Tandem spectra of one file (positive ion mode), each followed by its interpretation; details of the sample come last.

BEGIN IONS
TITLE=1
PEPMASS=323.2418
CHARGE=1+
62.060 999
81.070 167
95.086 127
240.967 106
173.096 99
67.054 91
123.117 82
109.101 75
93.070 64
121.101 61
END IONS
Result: Fragments with one fitting formula: 123.117 C9H15+, 121.101 C9H13+, 109.101 C8H13+, 95.086 C7H11+, 93.070 C7H9+, 81.070 C6H9+, 67.054 C5H7+, 62.060 C2H8NO+. No confident formula. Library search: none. Eluted at 6.8 min.

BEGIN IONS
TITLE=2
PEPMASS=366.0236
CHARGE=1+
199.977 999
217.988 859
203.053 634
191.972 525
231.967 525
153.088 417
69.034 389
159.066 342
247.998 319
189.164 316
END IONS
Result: Fragments with one fitting formula: 159.066 C7H11O4+, 69.034 C4H5O+. No confident formula. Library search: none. Eluted at 0.4 min.

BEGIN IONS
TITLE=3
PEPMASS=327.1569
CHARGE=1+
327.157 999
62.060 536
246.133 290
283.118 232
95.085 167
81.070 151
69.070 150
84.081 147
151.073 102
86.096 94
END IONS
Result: Fragments with one fitting formula: 95.085 C7H11+, 86.096 C5H12N+, 84.081 C5H10N+, 81.070 C6H9+, 69.070 C5H9+, 62.060 C2H8NO+. Commonly read as 86.096 (leucine or isoleucine immonium), 84.081 (lysine or pipecolate immonium), though other structures fit. No confident formula. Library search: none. Eluted at 1.9 min.

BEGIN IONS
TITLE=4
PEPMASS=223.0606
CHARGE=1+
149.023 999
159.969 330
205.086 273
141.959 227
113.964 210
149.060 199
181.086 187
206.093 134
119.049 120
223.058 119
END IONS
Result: C11H11O5+; most likely C11H10O5 as [M+H]+. No structure assigned. Eluted at 1.3 min.

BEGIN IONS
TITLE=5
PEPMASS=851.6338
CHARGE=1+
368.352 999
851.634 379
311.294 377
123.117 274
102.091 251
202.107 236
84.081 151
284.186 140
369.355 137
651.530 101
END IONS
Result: Fragments with one fitting formula: 123.117 C9H15+, 102.091 C5H12NO+, 84.081 C5H10N+. Commonly read as 84.081 (lysine or pipecolate immonium), though other structures fit. No confident formula. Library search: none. Eluted at 7.7 min.

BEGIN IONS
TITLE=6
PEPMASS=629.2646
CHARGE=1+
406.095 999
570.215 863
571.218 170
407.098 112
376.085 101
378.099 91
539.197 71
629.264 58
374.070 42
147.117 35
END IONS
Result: Tentative formulas, best first: C39H37N2O6+ (84% of fragment height). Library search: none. Eluted at 4.8 min.

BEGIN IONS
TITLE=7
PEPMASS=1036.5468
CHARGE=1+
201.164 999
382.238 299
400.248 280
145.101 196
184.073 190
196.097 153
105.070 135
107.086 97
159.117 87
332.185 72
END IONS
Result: Fragments with one fitting formula: 159.117 C12H15+, 145.101 C11H13+, 107.086 C8H11+, 105.070 C8H9+. No confident formula. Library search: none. Eluted at 8.3 min.

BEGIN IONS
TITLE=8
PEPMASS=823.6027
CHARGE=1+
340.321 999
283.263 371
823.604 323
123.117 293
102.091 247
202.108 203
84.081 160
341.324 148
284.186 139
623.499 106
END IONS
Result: Fragments with one fitting formula: 123.117 C9H15+, 102.091 C5H12NO+, 84.081 C5H10N+. Commonly read as 84.081 (lysine or pipecolate immonium), though other structures fit. No confident formula. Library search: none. Eluted at 6.9 min.

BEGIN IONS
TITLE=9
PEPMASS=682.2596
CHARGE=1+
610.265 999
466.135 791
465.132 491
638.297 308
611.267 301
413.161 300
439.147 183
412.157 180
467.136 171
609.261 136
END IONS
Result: No confident formula. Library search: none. Eluted at 9.0 min.

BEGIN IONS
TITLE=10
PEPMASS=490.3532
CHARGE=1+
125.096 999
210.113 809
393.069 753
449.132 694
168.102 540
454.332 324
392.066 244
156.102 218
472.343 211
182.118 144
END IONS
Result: Precursor loses H2O to 472.343, 2 H2O to 454.332. Fragments with one fitting formula: 156.102 C8H14NO2+, 125.096 C8H13O+. No confident formula. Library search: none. Eluted at 6.8 min.

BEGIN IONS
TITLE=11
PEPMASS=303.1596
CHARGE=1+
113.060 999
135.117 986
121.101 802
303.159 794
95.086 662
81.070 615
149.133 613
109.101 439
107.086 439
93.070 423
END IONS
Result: C18H23O4+; most likely C18H22O4 as [M+H]+. No structure assigned. Estimated probability 0.82. Eluted at 9.2 min.
Assigned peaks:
303.159 precursor
149.133 C11H17+
135.117 C10H15+
121.101 C9H13+
113.060 C6H9O2+
109.101 C8H13+
107.086 C8H11+
95.086 C7H11+
93.070 C7H9+
81.070 C6H9+
Candidates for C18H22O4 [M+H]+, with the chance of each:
prosolanapyrone III, CC=CC=CCCCCC=Cc1cc(OC)c(C=O)c(=O)o1, p=0.14
Solanapyrone A, COc1cc(C2C(C)C=CC3CCCCC32)oc(=O)c1C=O, p=0.08
other, p=0.78

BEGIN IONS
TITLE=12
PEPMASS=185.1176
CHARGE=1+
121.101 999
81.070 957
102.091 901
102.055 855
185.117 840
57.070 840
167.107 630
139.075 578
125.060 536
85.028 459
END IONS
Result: C10H17O3+; most likely C10H16O3 as [M+H]+. No structure assigned. Estimated probability 0.87. Eluted at 3.1 min.
Assigned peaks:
185.117 precursor
167.107 C10H15O2+ (H2O lost)
139.075 C8H11O2+ (C2H6O lost)
125.060 C7H9O2+ (C3H8O lost)
121.101 C9H13+ (CH2O2 + H2O lost)
85.028 C4H5O2+
81.070 C6H9+
57.070 C4H9+

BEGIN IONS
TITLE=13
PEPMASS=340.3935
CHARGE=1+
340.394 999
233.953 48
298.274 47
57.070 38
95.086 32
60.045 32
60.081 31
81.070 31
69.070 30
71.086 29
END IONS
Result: Fragments with one fitting formula: 95.086 C7H11+, 81.070 C6H9+, 71.086 C5H11+, 69.070 C5H9+, 60.081 C3H10N+, 60.045 C2H6NO+, 57.070 C4H9+. No confident formula. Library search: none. Eluted at 8.9 min.

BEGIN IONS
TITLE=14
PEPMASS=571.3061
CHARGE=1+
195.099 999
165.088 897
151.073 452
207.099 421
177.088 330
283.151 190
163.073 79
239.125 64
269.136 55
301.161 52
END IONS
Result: Tentative formulas, best first: C31H48NaO6S+ (93% of fragment height). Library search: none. Eluted at 3.6 min.

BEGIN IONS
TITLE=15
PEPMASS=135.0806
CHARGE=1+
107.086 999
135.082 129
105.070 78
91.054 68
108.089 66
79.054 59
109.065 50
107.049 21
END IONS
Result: C9H11O+; most likely C9H10O as [M+H]+. No structure assigned. Likely class: Benzene and substituted derivatives. Estimated probability 0.88. Eluted at 3.3 min.
Assigned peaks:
135.082 precursor
109.065 C7H9O+ (C2H2 lost)
107.086 C8H11+ (CO lost)
105.070 C8H9+ (CH2O lost)
91.054 C7H7+ (C2H4O lost)
79.054 C6H7+ (C3H4O lost)
Candidates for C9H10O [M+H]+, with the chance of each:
3,4-Dimethylbenzaldehyde, Cc1ccc(C=O)cc1C, p=0.15
2,4-Dimethylbenzaldehyde, Cc1ccc(C=O)c(C)c1, p=0.07
3,5-Dimethylbenzaldehyde, Cc1cc(C)cc(C=O)c1, p=0.04
other, p=0.74

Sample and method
Source: Alternaria
Instrument: Q Exactive
Study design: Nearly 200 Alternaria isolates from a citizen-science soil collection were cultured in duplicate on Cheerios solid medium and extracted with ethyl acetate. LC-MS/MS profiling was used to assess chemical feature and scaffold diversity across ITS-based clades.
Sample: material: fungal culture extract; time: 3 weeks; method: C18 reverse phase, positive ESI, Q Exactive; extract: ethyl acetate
Title: Chemical and Genetic Fungal Diversity
Accession: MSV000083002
